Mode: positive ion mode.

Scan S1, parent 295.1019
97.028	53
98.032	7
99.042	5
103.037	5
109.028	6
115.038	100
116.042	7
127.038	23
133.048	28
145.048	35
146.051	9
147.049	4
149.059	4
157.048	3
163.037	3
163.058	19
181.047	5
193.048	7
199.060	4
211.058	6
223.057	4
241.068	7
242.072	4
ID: Likely formula C11H18O9 ([M+H]+, ion C11H19O9+). Confidence 0.82. Observed at 3.4 min.
Peaks:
97.028: C5H5O2+ (loss of C6H14O7)
99.042: C5H7O2+ (loss of C6H12O7)
103.037: C4H7O3+ (loss of C7H12O6)
109.028: C6H5O2+ (loss of C5H14O7)
115.038: C5H7O3+ (loss of C6H12O6)
127.038: C6H7O3+ (loss of C5H12O6)
133.048: C5H9O4+ (loss of C6H10O5)
145.048: C6H9O4+ (loss of C5H10O5)
163.058: C6H11O5+ (loss of C5H8O4)
181.047: C9H9O4+ (loss of C2H10O5)
193.048: C10H9O4+ (loss of CH10O5)
211.058: C10H11O5+ (loss of CH8O4)
241.068: C11H13O6+ (loss of 3 H2O)
Candidates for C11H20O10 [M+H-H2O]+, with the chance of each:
Vicianose, OC1COC(OCC2OC(O)C(O)C(O)C2O)C(O)C1O, p=0.12
other, p=0.88

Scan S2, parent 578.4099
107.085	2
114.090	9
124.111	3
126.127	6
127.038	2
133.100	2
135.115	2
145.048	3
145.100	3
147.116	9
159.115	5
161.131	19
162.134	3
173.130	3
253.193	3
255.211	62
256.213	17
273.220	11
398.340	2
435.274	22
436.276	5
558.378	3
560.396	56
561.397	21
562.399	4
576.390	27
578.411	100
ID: Losses from the precursor: H2O to 560.396. Fragments with one fitting formula: 161.131 C12H17+, 147.116 C11H15+, 145.100 C11H13+, 126.127 C8H16N+. Formula: undetermined. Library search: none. Observed at 3.4 min.

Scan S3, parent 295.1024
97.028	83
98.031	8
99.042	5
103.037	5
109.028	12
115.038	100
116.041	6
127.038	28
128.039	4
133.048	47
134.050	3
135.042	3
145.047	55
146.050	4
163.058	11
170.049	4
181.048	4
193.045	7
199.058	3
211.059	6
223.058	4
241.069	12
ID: Likely formula C11H18O9 ([M+H]+, ion C11H19O9+). Confidence 0.82. Observed at 3.4 min.
Peaks:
97.028: C5H5O2+ (loss of C6H14O7)
99.042: C5H7O2+ (loss of C6H12O7)
103.037: C4H7O3+ (loss of C7H12O6)
109.028: C6H5O2+ (loss of C5H14O7)
115.038: C5H7O3+ (loss of C6H12O6)
127.038: C6H7O3+ (loss of C5H12O6)
133.048: C5H9O4+ (loss of C6H10O5)
145.047: C6H9O4+ (loss of C5H10O5)
163.058: C6H11O5+ (loss of C5H8O4)
211.059: C10H11O5+ (loss of CH8O4)
241.069: C11H13O6+ (loss of 3 H2O)
Candidates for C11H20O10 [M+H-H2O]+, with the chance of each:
Vicianose, OC1COC(OCC2OC(O)C(O)C(O)C2O)C(O)C1O, p=0.12
other, p=0.88

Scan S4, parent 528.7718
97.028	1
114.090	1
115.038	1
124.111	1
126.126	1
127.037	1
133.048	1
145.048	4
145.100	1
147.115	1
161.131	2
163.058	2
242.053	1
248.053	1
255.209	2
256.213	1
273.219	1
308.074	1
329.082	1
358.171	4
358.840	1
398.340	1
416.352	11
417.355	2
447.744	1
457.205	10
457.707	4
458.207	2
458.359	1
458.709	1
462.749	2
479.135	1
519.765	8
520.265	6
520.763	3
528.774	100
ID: Fragments with one fitting formula: 161.131 C12H17+, 147.115 C11H15+, 145.100 C11H13+, 126.126 C8H16N+, 124.111 C8H14N+, 115.038 C5H7O3+. Formula: undetermined. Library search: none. Observed at 3.4 min.

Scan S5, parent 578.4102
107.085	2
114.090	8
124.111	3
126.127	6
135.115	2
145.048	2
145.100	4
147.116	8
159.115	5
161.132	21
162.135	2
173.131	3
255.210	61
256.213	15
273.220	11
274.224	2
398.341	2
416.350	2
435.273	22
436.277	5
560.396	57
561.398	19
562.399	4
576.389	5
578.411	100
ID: Losses from the precursor: H2O to 560.396. Fragments with one fitting formula: 173.131 C13H17+, 161.132 C12H17+, 159.115 C12H15+, 147.116 C11H15+, 145.100 C11H13+, 126.127 C8H16N+, 124.111 C8H14N+. Formula: undetermined. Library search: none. Observed at 3.5 min.

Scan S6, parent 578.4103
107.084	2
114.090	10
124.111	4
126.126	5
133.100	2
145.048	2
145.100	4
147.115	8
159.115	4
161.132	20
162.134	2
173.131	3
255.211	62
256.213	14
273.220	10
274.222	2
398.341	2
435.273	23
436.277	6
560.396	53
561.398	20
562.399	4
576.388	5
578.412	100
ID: Losses from the precursor: H2O to 560.396. Fragments with one fitting formula: 161.132 C12H17+, 159.115 C12H15+, 147.115 C11H15+, 145.100 C11H13+, 126.126 C8H16N+, 124.111 C8H14N+. Formula: undetermined. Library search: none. Observed at 3.5 min.

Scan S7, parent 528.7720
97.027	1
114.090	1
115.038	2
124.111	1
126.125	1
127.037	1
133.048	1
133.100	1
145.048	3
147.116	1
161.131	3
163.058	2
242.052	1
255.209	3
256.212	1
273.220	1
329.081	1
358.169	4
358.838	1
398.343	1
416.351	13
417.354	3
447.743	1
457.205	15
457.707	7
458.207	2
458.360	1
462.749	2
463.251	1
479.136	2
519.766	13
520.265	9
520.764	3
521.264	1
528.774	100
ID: Fragments with one fitting formula: 147.116 C11H15+, 126.125 C8H16N+, 124.111 C8H14N+, 115.038 C5H7O3+. Formula: undetermined. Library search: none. Observed at 3.5 min.

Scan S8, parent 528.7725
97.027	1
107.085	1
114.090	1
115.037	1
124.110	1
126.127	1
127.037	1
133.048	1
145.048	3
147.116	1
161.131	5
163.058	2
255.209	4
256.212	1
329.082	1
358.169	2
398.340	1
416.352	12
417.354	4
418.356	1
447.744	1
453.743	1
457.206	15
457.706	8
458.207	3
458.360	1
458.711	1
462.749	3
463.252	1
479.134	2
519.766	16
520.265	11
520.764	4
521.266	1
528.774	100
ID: Fragments with one fitting formula: 161.131 C12H17+, 147.116 C11H15+, 126.127 C8H16N+, 107.085 C8H11+. Formula: undetermined. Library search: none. Observed at 3.5 min.

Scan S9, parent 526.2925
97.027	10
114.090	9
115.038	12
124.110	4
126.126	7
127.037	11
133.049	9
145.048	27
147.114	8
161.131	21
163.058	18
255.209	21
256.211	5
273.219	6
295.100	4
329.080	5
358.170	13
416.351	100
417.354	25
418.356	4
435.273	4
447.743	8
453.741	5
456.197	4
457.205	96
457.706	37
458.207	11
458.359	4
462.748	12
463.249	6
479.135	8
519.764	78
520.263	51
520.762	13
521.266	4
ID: Fragments with one fitting formula: 161.131 C12H17+, 126.126 C8H16N+, 115.038 C5H7O3+. Formula: undetermined. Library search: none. Observed at 3.5 min.

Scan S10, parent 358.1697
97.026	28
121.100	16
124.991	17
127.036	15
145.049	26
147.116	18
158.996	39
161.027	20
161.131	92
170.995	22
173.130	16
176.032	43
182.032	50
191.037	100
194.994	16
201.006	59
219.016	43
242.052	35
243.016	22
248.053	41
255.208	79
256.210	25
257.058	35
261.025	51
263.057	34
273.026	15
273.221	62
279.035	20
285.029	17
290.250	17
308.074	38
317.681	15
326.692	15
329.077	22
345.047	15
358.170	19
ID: Fragments with one fitting formula: 161.131 C12H17+, 147.116 C11H15+, 121.100 C9H13+. Formula: undetermined. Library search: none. Observed at 3.5 min.

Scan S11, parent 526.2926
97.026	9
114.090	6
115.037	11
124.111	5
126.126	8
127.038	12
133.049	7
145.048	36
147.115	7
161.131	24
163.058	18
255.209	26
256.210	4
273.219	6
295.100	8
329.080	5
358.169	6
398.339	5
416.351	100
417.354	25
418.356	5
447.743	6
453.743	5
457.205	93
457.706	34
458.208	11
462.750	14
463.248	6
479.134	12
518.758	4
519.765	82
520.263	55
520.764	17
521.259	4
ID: Fragments with one fitting formula: 161.131 C12H17+, 126.126 C8H16N+. Formula: undetermined. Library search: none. Observed at 3.5 min.

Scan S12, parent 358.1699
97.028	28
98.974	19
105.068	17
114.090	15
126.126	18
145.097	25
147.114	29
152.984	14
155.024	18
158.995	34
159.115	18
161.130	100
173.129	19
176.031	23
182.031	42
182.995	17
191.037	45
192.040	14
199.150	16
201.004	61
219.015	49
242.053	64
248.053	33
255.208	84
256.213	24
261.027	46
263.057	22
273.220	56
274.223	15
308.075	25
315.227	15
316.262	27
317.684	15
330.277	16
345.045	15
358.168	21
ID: Fragments with one fitting formula: 159.115 C12H15+, 126.126 C8H16N+, 97.028 C5H5O2+. Formula: undetermined. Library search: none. Observed at 3.5 min.

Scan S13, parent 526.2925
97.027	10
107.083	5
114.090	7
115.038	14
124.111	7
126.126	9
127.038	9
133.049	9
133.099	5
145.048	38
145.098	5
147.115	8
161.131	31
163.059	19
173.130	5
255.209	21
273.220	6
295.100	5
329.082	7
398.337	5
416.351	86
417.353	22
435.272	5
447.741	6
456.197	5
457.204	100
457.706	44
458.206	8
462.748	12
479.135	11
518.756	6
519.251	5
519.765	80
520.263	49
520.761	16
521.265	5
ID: Fragments with one fitting formula: 126.126 C8H16N+, 124.111 C8H14N+, 115.038 C5H7O3+. Formula: undetermined. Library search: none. Observed at 3.6 min.

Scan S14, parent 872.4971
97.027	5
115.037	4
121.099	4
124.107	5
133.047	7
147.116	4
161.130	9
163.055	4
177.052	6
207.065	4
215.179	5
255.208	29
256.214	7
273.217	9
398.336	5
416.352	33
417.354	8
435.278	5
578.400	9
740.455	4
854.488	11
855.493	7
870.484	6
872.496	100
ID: Likely formula C44H73NO16 ([M+H]+, ion C44H74NO16+). Class: Steroids and steroid derivatives. Confidence 0.95. Observed at 3.6 min.
Peaks:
97.027: C5H5O2+
115.037: C5H7O3+
121.099: C9H13+
133.047: C5H9O4+
147.116: C11H15+
161.130: C12H17+
177.052: C10H9O3+
207.065: C11H11O4+
215.179: C16H23+
255.208: C19H27+
273.217: C19H29O+
416.352: C27H46NO2+
578.400: C33H56NO7+
740.455: C39H66NO12+ (loss of C5H8O4)
854.488: C44H72NO15+ (loss of H2O)
872.496: precursor
Candidates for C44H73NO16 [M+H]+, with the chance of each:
CC1CCC2(NC1)OC1CC3C4CCC5CC(OC6OC(CO)C(OC7OC(CO)C(O)C(O)C7OC7OCC(O)C(O)C7O)C(O)C6O)CCC5(C)C4CCC3(C)C1C2C, p=0.07
CC1CCC2(NC1)OC1CC3C4CCC5CC(OC6OC(CO)C(O)C(OC7OCC(O)C(O)C7O)C6OC6OC(CO)C(O)C(O)C6O)CCC5(C)C4CCC3(C)C1C2C (in silico), p=0.03
other, p=0.90

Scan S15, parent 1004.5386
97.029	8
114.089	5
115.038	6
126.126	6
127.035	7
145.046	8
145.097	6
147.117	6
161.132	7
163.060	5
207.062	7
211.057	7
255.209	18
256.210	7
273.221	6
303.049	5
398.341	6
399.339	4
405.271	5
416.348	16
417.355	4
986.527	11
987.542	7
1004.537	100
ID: Likely formula C49H81NO20 ([M+H]+, ion C49H82NO20+). Class: Steroids and steroid derivatives. Confidence 0.89. Observed at 3.6 min.
Peaks:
97.029: C5H5O2+
114.089: C6H12NO+
115.038: C5H7O3+
126.126: C8H16N+
161.132: C12H17+
207.062: C11H11O4+
211.057: C10H11O5+
255.209: C19H27+
273.221: C19H29O+
398.341: C27H44NO+
416.348: C27H46NO2+
417.355: C24H49O5+
986.527: C49H80NO19+ (loss of H2O)
1004.537: precursor

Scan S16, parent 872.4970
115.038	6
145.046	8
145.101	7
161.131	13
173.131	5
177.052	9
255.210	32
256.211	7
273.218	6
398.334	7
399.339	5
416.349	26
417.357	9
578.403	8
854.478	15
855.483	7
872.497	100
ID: Likely formula C44H73NO16 ([M+H]+, ion C44H74NO16+). Class: Steroids and steroid derivatives. Confidence 0.95. Observed at 3.6 min.
Peaks:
115.038: C5H7O3+
145.101: C11H13+
161.131: C12H17+
173.131: C13H17+
177.052: C10H9O3+
255.210: C19H27+
273.218: C19H29O+
416.349: C27H46NO2+
578.403: C33H56NO7+
854.478: C44H72NO15+ (loss of H2O)
872.497: precursor
Candidates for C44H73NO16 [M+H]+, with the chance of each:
CC1CCC2(NC1)OC1CC3C4CCC5CC(OC6OC(CO)C(OC7OC(CO)C(O)C(O)C7OC7OCC(O)C(O)C7O)C(O)C6O)CCC5(C)C4CCC3(C)C1C2C, p=0.07
CC1CCC2(NC1)OC1CC3C4CCC5CC(OC6OC(CO)C(O)C(OC7OCC(O)C(O)C7O)C6OC6OC(CO)C(O)C(O)C6O)CCC5(C)C4CCC3(C)C1C2C (in silico), p=0.03
other, p=0.90

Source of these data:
Organism or sample type: Solanum lycopersicum
Instrument: maXis
Study design: Untargeted LC-MS/MS metabolomics of dissected aerial tissues (leaf, stem, flower, fruit, petiole) of tomato, pepper and Bluewitch nightshade plants, to map metabolite distribution across plant parts for 3D imaging. Tissue types are compared within each species.
Sample: material: petiole; method: maXis QTOF, C18, positive mode
Data set: 3D Nightshade MaXis
